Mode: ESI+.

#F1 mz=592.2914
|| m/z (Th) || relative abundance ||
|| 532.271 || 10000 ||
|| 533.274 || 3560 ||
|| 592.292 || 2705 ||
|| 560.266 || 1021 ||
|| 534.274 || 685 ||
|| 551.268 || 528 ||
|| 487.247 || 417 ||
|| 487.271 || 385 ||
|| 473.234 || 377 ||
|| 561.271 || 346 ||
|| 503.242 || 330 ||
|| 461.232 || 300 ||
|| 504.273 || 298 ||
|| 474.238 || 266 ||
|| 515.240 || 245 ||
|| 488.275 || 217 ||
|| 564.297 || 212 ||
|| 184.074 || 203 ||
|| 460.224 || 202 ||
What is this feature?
C35H38N5O4+; most likely C35H37N5O4 as [M+H]+. No structure assigned. Likely class: Tetrapyrroles and derivatives. Estimated probability 0.72. RT 7.2 min.
Assigned peaks: 592.292 C35H38N5O4+ (precursor); 560.266 C34H34N5O3+; 532.271 C33H34N5O2+

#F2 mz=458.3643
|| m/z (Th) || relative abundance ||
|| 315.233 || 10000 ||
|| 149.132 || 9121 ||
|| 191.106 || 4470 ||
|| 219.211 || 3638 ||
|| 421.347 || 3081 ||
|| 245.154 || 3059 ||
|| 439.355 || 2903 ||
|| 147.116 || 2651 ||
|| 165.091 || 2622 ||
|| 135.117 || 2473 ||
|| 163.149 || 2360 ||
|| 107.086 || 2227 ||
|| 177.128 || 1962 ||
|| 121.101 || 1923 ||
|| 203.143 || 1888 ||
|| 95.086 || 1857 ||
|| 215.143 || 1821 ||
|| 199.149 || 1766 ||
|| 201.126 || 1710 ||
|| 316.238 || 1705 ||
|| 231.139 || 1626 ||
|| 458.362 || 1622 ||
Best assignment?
Small ions: 163.149 C12H19+, 149.132 C11H17+, 147.116 C11H15+, 135.117 C10H15+, 107.086 C8H11+, 95.086 C7H11+. Tentative formulas, best first: C29H48NO3+ 0.38. RT 7.3 min.

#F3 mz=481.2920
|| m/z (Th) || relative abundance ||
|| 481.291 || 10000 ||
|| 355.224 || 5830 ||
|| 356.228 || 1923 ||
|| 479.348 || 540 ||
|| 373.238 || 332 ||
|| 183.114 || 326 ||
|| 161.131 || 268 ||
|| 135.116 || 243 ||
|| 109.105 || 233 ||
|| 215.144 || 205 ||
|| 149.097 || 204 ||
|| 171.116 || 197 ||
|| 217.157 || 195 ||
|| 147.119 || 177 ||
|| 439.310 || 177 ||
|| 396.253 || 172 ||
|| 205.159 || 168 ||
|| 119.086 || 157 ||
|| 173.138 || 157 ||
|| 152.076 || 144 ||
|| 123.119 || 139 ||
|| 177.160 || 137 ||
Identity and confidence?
C28H42NaO5+; most likely C28H42O5 as [M+Na]+. No structure assigned. This scan alone may not settle the call. Estimated probability 0.78. RT 7.3 min.
Assigned peaks: 481.291 C28H42NaO5+ (precursor); 373.238 C23H33O4+; 355.224 C21H32NaO3+
Structure candidates for C28H42O5 [M+Na]+, most likely first: 0.30 Chaxine B, CC(C)C(C)C=CC(C)C1CCC2C(=CC(=O)OC3(C)CCC(O)CC3=O)C(=O)CCC21C; 0.03 CC(C)C(C)C=CC(C)C1CCC2C(=CC(=O)OC3CCC(C)(O)C(=O)C3)C(=O)CCC21C; 0.67 something else

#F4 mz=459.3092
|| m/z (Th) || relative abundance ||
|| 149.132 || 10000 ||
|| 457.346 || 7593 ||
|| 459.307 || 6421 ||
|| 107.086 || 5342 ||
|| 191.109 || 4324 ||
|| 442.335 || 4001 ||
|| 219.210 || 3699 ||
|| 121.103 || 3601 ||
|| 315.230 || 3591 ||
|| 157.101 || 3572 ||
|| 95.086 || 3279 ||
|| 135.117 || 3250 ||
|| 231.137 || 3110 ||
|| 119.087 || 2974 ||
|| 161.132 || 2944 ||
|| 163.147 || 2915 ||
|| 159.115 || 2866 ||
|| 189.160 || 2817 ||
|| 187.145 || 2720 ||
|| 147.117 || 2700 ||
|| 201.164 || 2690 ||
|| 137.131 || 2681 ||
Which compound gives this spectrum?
Small ions: 161.132 C12H17+, 157.101 C12H13+, 149.132 C11H17+, 147.117 C11H15+, 135.117 C10H15+, 107.086 C8H11+, 95.086 C7H11+. RT 7.3 min.

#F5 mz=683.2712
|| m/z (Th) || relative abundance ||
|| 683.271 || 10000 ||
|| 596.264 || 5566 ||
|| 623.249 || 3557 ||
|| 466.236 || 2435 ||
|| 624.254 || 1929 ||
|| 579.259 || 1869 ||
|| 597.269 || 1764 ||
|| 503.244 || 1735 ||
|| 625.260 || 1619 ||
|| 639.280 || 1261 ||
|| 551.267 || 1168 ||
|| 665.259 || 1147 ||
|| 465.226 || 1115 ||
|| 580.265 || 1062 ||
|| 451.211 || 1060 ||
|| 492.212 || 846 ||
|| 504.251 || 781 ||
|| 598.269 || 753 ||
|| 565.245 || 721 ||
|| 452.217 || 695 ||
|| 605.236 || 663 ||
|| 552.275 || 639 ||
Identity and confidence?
Losses from the precursor: H2O to 665.259, CO2 to 639.280, C2H4O2 to 623.249. Tentative formulas, best first: C37H39N4O9+ 0.09. RT 7.4 min.

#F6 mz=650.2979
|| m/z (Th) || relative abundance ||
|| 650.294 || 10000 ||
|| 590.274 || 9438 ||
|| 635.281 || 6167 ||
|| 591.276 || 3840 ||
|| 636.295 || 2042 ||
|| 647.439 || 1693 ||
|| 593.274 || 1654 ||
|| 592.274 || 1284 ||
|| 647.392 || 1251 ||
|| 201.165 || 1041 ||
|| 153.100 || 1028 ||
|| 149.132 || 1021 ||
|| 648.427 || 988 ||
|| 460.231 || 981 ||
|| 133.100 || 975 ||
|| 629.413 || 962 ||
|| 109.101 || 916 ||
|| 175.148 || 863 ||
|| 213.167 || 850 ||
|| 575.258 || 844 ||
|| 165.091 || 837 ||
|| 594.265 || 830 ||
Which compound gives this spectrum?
Ion formula probably C37H40N5O6+. This scan alone may not settle the call. RT 7.4 min.

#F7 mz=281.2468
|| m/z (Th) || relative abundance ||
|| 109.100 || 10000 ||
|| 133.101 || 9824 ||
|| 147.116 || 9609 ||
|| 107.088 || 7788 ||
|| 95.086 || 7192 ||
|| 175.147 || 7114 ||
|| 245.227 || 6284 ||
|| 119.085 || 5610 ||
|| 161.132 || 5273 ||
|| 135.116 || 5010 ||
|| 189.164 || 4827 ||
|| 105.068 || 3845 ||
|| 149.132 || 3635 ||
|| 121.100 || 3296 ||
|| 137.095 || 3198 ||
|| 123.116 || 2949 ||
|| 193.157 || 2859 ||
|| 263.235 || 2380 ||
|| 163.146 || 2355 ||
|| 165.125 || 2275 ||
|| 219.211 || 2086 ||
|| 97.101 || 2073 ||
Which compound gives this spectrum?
C18H33O2+; most likely C18H32O2 as [M+H]+. No structure assigned. Estimated probability 0.80. RT 7.4 min.
Assigned peaks: 245.227 C18H29+; 219.211 C16H27+; 149.132 C11H17+; 147.116 C11H15+; 135.116 C10H15+; 123.116 C9H15+; 119.085 C9H11+; 109.100 C8H13+; 97.101 C7H13+; 95.086 C7H11+

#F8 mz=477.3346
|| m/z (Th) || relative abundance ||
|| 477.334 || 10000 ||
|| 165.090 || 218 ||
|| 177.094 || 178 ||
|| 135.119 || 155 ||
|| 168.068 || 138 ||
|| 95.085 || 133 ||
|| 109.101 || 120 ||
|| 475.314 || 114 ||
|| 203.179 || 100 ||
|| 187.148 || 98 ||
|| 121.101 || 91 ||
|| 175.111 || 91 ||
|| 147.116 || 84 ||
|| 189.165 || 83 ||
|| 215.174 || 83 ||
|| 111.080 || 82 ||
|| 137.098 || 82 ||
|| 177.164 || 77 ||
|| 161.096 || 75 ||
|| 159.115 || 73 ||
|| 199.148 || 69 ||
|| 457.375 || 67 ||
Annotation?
Ion formula probably C30H46NaO3+. This scan alone may not settle the call. Estimated probability 0.81. RT 7.4 min.
Assigned peaks: 477.334 C30H46NaO3+ (precursor); 203.179 C15H23+; 199.148 C15H19+; 187.148 C14H19+; 177.164 C13H21+; 175.111 C12H15O+; 165.090 C10H13O2+; 161.096 C11H13O+; 147.116 C11H15+; 111.080 C7H11O+; 109.101 C8H13+; 95.085 C7H11+
Structure candidates for C30H46O3 [M+Na]+, most likely first: 0.24 Seocalcitol, C=C1C(=CC=C2CCCC3(C)C2CCC3C(C)C=CC=CC(O)(CC)CC)CC(O)CC1O; 0.04 3-Hydroxy-11-ursen-28,13-olide, CC1CCC23CCC4(C)C5(C)CCC6C(C)(C)C(O)CCC6(C)C5C=CC4(OC2=O)C3C1C; 0.03 Charantadiol A, C=C(C)C=CCC(C)C1CCC2(C)C3C=CC45OC(O)C3(CCC12C)C4CCC(O)C5(C)C; 0.69 something else

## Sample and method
Organism: Atta texana
MS platform: maXis
Sample: method: C18 reversed phase LC, maXis Q-TOF, ESI positive; extract: dichloromethane-methanol (2:1); material: fungus garden; setting: fungus garden layer C
Study: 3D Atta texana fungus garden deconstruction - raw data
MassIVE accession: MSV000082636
